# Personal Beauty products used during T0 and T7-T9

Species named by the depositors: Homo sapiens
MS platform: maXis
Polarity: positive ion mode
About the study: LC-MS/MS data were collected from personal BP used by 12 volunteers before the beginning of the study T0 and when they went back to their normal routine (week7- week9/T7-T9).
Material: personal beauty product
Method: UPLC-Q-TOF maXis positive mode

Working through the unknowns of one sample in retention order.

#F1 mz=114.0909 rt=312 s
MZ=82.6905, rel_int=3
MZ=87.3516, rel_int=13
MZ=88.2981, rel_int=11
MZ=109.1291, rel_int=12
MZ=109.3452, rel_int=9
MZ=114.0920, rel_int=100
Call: Best ion formula, uncertain: C6H12NO+. This scan alone may not settle the call.

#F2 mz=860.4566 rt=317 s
MZ=145.0485, rel_int=8, ann=C6H9O4+
MZ=163.0597, rel_int=15, ann=C6H11O5+
MZ=169.1938, rel_int=9, ann=C12H25+
MZ=219.9543, rel_int=10
MZ=256.8725, rel_int=8
MZ=289.1449, rel_int=17, ann=C17H21O4+
MZ=291.1356, rel_int=7, ann=C20H19O2+
MZ=301.2247, rel_int=8
MZ=311.1260, rel_int=100, ann=C19H19O4+
MZ=311.1638, rel_int=7, ann=C20H23O3+
MZ=312.1308, rel_int=10
MZ=313.1254, rel_int=11, ann=C15H21O7+
MZ=314.1298, rel_int=7
MZ=325.1112, rel_int=21, ann=C12H21O10+
MZ=326.1162, rel_int=7
MZ=329.1444, rel_int=8, ann=C12H25O10+
MZ=341.1329, rel_int=11, ann=C27H17+
MZ=377.2809, rel_int=14, ann=C27H37O+
MZ=439.1001, rel_int=8, ann=C23H19O9+
MZ=447.0592, rel_int=7
MZ=523.0942, rel_int=7, ann=C19H23O17+
MZ=556.3012, rel_int=7
MZ=577.2792, rel_int=17
MZ=578.2781, rel_int=12, ann=C26H44NO13+
MZ=594.3130, rel_int=10, ann=C27H48NO13+
MZ=595.2983, rel_int=7, ann=C27H47O14+
MZ=596.2834, rel_int=9
MZ=611.2576, rel_int=9, ann=C26H43O16+
Call: Best ion formula, uncertain: C42H70NO17+. This scan alone may not settle the call. Estimated probability 0.67.

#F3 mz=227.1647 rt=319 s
MZ=109.0979, rel_int=10
MZ=111.0809, rel_int=21, ann=C7H11O+
MZ=113.8604, rel_int=8
MZ=114.0907, rel_int=10
MZ=115.0983, rel_int=13
MZ=121.0996, rel_int=19
MZ=135.1172, rel_int=18, ann=C10H15+ loss of C3H8O3
MZ=139.0764, rel_int=8, ann=C8H11O2+ loss of C5H12O
MZ=142.0985, rel_int=8
MZ=149.1358, rel_int=20
MZ=151.1066, rel_int=10
MZ=151.1438, rel_int=9
MZ=152.1107, rel_int=11
MZ=153.1263, rel_int=27, ann=C10H17O+ loss of C3H6O2
MZ=153.1521, rel_int=11
MZ=154.1302, rel_int=9
MZ=167.1415, rel_int=11, ann=C11H19O+ loss of C2H4O2
MZ=177.1248, rel_int=9
MZ=177.1516, rel_int=10
MZ=184.7892, rel_int=11
MZ=192.1524, rel_int=9
MZ=195.1374, rel_int=100, ann=C12H19O2+ loss of CH4O
MZ=206.1097, rel_int=10
MZ=209.1532, rel_int=28, ann=C13H21O2+ loss of H2O
MZ=210.1511, rel_int=18
MZ=211.1288, rel_int=9
MZ=211.1779, rel_int=12
MZ=225.1712, rel_int=11
Call: Ion C13H23O3+, likely [M+H]+ of C13H22O3; structure open. Estimated probability 0.79.
Possible structures for C13H22O3 [M+H]+ (probability): Methyl dihydrojasmonate, CCCCCC1C(=O)CCC1CC(=O)OC (0.25); methyl 2-[2-(3-methylbutyl)-3-oxocyclopentyl]acetate, COC(=O)CC1CCC(=O)C1CCC(C)C (0.07); not listed (0.68)

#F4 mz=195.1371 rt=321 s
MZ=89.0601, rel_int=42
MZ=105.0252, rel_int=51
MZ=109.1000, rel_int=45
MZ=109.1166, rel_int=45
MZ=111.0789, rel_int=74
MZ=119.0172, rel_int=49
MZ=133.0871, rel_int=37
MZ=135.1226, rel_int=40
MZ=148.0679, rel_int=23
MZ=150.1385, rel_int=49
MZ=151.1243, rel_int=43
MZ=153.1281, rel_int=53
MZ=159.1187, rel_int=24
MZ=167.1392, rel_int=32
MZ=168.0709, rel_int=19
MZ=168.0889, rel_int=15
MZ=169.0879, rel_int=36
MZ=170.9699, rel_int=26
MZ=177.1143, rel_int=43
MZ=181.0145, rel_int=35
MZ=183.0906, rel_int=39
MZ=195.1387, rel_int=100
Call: The ion is C12H19O2+. This scan alone may not settle the call. Much of the strong signal is not assigned to this ion.

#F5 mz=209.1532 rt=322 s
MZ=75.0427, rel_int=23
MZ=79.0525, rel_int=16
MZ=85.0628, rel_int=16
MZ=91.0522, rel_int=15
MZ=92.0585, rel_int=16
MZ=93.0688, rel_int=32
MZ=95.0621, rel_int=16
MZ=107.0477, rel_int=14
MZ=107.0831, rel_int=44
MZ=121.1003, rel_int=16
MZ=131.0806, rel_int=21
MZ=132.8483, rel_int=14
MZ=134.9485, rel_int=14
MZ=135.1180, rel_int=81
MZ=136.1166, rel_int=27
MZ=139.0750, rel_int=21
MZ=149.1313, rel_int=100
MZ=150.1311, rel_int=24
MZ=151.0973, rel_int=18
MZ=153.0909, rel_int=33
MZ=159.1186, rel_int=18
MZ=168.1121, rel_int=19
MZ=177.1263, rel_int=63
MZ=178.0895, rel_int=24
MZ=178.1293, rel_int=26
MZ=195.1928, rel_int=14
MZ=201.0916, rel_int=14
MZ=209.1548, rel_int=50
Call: The ion is C13H21O2+.

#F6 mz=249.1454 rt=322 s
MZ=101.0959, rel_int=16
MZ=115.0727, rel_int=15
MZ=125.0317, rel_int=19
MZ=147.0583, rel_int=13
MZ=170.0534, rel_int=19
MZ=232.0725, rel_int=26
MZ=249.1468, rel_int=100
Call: Best ion formula, uncertain: C13H22NaO3+. Another ion of the same compound would help confirm this.

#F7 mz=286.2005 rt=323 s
MZ=88.0796, rel_int=7
MZ=99.0060, rel_int=7
MZ=106.0830, rel_int=32
MZ=110.1031, rel_int=7
MZ=135.1187, rel_int=14
MZ=136.1150, rel_int=20
MZ=149.1317, rel_int=8, ann=C11H17+
MZ=150.1311, rel_int=12
MZ=151.1130, rel_int=10, ann=C10H15O+
MZ=152.1082, rel_int=14, ann=C9H14NO+
MZ=153.0906, rel_int=9, ann=C9H13O2+
MZ=153.1283, rel_int=25, ann=C10H17O+
MZ=154.1339, rel_int=13
MZ=173.0792, rel_int=14, ann=C8H13O4+
MZ=177.1172, rel_int=15
MZ=177.1516, rel_int=12
MZ=196.1494, rel_int=14
MZ=202.1078, rel_int=7, ann=C9H16NO4+ loss of C6H12
MZ=209.1509, rel_int=30
MZ=227.1293, rel_int=13, ann=C12H19O4+ loss of C3H9N
MZ=227.1631, rel_int=100, ann=C13H23O3+ loss of C2H5NO
MZ=228.0711, rel_int=10
MZ=228.1686, rel_int=9
MZ=229.1682, rel_int=11
MZ=255.1389, rel_int=10
MZ=256.2484, rel_int=12
MZ=257.1402, rel_int=10
MZ=270.2720, rel_int=7
Call: Best ion formula, uncertain: C15H28NO4+. This scan alone may not settle the call. Estimated probability 0.78.

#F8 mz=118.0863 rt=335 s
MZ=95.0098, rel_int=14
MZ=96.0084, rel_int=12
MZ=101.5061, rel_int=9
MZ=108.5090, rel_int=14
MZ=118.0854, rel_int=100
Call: Best ion formula, uncertain: C5H12NO2+. This scan alone may not settle the call.

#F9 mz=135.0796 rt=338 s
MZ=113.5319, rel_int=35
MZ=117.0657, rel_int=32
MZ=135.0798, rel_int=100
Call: The ion is C9H11O+. This scan alone may not settle the call.

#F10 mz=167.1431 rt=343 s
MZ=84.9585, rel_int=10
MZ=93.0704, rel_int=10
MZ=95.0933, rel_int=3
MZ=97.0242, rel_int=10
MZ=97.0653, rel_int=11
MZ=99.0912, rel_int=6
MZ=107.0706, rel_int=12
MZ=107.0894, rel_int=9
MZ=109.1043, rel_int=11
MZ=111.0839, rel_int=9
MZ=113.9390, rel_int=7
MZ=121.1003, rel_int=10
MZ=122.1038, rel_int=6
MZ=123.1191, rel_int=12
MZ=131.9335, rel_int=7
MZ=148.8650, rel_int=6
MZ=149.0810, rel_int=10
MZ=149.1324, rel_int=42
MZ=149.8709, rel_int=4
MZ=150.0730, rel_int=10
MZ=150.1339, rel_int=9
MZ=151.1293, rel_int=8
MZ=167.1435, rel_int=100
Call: The ion is C11H19O+.

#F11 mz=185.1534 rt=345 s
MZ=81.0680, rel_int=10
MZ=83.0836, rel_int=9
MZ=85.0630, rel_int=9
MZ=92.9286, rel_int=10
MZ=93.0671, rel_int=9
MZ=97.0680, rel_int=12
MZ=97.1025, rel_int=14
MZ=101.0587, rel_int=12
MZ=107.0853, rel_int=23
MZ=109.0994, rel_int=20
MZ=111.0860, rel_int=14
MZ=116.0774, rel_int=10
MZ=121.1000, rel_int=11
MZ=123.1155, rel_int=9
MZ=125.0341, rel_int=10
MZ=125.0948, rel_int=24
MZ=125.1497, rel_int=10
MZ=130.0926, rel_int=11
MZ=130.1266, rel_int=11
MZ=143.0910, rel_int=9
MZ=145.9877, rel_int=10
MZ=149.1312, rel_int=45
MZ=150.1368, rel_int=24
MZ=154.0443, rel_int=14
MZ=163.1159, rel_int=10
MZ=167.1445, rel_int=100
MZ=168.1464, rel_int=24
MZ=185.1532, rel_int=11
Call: The ion is C11H21O2+.

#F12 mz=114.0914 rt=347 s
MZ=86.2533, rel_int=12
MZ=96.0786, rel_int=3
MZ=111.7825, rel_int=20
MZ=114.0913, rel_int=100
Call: The ion is C6H12NO+. This scan alone may not settle the call.

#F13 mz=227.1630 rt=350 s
MZ=75.0462, rel_int=53
MZ=93.0704, rel_int=69, ann=C7H9+
MZ=107.0868, rel_int=36, ann=C8H11+
MZ=121.0646, rel_int=44, ann=C8H9O+
MZ=135.1172, rel_int=91, ann=C10H15+ loss of C3H8O3
MZ=140.9703, rel_int=63
MZ=151.0460, rel_int=34
MZ=153.1271, rel_int=65, ann=C10H17O+ loss of C3H6O2
MZ=167.1443, rel_int=54, ann=C11H19O+ loss of C2H4O2
MZ=169.0904, rel_int=44
MZ=177.1066, rel_int=44
MZ=177.1241, rel_int=51
MZ=195.1373, rel_int=100, ann=C12H19O2+ loss of CH4O
MZ=209.1558, rel_int=97
MZ=214.1553, rel_int=50
Call: [M+H]+ of C13H22O3; a weak lead is Methyl dihydrojasmonate, CCCCCC1C(=O)CCC1CC(=O)OC or something close to it. Estimated probability 0.63.
Possible structures for C13H22O3 [M+H]+ (probability): Methyl dihydrojasmonate, CCCCCC1C(=O)CCC1CC(=O)OC (0.43); methyl 2-[2-(3-methylbutyl)-3-oxocyclopentyl]acetate, COC(=O)CC1CCC(=O)C1CCC(C)C (0.05); Methyl cucurbate, CCC=CCC1C(O)CCC1CC(=O)OC (0.03); not listed (0.49)

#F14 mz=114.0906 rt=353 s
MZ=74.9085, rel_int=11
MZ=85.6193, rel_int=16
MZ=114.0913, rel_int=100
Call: Best ion formula, uncertain: C6H12NO+. This scan alone may not settle the call.

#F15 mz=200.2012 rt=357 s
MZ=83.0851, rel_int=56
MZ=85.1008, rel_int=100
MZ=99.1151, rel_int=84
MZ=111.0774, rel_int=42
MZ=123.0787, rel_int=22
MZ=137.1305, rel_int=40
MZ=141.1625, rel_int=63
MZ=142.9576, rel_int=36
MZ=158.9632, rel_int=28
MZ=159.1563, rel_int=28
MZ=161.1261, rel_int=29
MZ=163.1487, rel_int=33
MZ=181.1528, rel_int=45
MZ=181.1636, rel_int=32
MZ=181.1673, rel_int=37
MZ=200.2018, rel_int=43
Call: Best ion formula, uncertain: C12H26NO+. Much of the strong signal is not assigned to this ion.

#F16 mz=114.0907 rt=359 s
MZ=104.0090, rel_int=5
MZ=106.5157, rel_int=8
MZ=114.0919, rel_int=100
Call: The ion is C6H12NO+. This scan alone may not settle the call.

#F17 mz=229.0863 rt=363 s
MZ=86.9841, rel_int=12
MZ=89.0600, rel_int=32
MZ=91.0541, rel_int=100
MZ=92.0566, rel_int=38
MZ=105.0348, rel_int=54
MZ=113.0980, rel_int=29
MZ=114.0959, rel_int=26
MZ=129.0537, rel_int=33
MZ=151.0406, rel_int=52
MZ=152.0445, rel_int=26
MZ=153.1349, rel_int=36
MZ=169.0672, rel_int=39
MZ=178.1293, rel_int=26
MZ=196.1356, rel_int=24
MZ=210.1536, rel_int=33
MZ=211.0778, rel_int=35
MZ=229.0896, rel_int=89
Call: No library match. Formula: undetermined. Low-mass fragments fit 91.0541 C7H7+, 89.0600 C4H9O2+. Commonly read as 91.0541 (benzyl or tropylium), 89.0600 (polyethylene glycol unit), though other structures fit.

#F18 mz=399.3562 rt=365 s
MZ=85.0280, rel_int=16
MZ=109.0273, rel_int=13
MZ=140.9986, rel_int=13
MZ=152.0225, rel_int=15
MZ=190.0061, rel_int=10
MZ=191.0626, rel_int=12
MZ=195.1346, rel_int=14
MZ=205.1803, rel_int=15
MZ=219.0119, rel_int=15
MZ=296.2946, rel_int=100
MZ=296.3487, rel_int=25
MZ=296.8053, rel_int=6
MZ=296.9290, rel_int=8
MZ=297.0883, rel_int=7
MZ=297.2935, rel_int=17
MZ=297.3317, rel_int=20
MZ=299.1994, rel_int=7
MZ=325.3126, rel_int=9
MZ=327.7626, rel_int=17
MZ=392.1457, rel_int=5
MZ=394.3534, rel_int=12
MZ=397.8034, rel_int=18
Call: The ion is C23H47N2O3+. This scan alone may not settle the call.

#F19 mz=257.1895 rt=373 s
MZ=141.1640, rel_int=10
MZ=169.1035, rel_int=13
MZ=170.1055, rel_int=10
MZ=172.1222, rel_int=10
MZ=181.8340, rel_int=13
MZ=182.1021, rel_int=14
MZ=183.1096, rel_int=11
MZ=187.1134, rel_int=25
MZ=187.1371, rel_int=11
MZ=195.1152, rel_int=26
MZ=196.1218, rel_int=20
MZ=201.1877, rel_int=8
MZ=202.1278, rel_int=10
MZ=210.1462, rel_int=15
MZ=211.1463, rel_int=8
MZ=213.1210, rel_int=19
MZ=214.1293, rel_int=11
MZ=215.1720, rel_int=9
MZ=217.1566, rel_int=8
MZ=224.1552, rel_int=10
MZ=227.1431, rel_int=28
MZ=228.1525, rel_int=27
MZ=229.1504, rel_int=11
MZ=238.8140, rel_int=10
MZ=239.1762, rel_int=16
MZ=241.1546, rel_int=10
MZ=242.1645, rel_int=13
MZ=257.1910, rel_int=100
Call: Best ion formula, uncertain: C18H25O+.
